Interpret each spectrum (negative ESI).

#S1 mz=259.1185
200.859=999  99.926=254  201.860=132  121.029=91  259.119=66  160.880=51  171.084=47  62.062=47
Likely inorganic or metal-containing ion. The spectrum may be mixed. Elutes at 23.5 min. Collision energy 30.

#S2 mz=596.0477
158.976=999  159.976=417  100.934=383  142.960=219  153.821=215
Likely inorganic or metal-containing ion. Elutes at 23.4 min. Collision energy 30.

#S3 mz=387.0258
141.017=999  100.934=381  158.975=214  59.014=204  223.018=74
Likely salt cluster ion: C10H15O10Na4-. This scan alone may not settle the call. Elutes at 23.4 min. Collision energy 30.

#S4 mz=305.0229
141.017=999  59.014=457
Likely salt cluster ion: C8H12O8Na3-. Elutes at 23.4 min. Collision energy 30.

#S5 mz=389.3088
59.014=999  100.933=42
Tentative formulas, best first: C22H45O3S- (score 0.49, explains 53%). Elutes at 23.5 min. Collision energy 30.

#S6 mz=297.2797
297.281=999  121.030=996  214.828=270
Composition C19H37O2-; not identified further. This scan alone may not settle the call. The spectrum may be mixed. Elutes at 23.5 min. Collision energy 30.

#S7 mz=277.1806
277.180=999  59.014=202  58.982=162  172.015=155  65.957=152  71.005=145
Best ion formula, uncertain: C17H25O3-. Elutes at 23.4 min. Collision energy 30.

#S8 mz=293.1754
193.160=999[C13H21O- loss of C4H4O3]  293.177=440[C17H25O4- (precursor)]  249.184=287  100.892=174  73.997=127  124.115=115
C17H25O4-; most likely C17H26O4 as [M-H]-. No structure assigned. Elutes at 23.4 min. Collision energy 30.

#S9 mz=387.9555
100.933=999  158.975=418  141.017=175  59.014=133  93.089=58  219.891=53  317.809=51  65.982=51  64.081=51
Likely inorganic or metal-containing ion. Elutes at 23.4 min. Collision energy 30.

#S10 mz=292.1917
59.014=999[C2H3O2-]  248.203=943  193.160=766[C13H21O- loss of C4H5NO2]  61.988=724  70.033=291
Best ion formula, uncertain: C17H26NO3-. This ion alone may not settle the call. The spectrum may be mixed. Elutes at 23.5 min. Collision energy 30.

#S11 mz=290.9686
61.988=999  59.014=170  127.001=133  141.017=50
Tentative formulas, best first: C9H2F3N2O4S- (score 0.93, explains 45%). Elutes at 23.5 min. Collision energy 30.

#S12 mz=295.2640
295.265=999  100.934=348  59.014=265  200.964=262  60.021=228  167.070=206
Best ion formula, uncertain: C19H35O2-. This scan alone may not settle the call. The spectrum may be mixed. Elutes at 23.5 min. Collision energy 30.

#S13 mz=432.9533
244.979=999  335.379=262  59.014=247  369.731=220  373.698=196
Likely inorganic or metal-containing ion. Elutes at 23.5 min. Collision energy 30.

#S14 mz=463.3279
283.264=999[C18H35O2- loss of C6H12O6]  59.014=292[C2H3O2-]  176.840=136  307.370=134  218.796=129
Best ion formula, uncertain: C24H47O8-. This ion alone may not settle the call. The spectrum may be mixed. Elutes at 23.5 min. Collision energy 30.

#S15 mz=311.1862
223.207=999[C15H27O- loss of C2O4]  267.196=416[C16H27O3- loss of CO2]  61.988=307  98.025=299
Best ion formula, uncertain: C17H27O5-. The spectrum may be mixed. Elutes at 23.5 min. Collision energy 30.

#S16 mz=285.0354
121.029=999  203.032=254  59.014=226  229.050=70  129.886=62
Tentative formulas, best first: C10H9N2O8- (score 0.12, explains 59%). The spectrum may be mixed. Elutes at 23.5 min. Collision energy 30.

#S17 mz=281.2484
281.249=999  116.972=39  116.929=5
Best ion formula, uncertain: C18H33O2-. This scan alone may not settle the call. Elutes at 23.4 min. Collision energy 30.

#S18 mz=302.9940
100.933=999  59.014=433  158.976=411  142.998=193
Likely inorganic or metal-containing ion. The spectrum may be mixed. Elutes at 23.5 min. Collision energy 30.

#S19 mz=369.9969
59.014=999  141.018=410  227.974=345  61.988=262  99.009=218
Unassigned. The spectrum may be mixed. Elutes at 23.5 min. Collision energy 30.

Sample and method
MS platform: Thermo Orbitrap ID-X Tribrid
Study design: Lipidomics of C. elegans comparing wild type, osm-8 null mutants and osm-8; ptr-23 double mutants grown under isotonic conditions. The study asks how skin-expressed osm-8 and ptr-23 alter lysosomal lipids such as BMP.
Run type: pooled QC
Method: negative mode lipidomics, C18
Sample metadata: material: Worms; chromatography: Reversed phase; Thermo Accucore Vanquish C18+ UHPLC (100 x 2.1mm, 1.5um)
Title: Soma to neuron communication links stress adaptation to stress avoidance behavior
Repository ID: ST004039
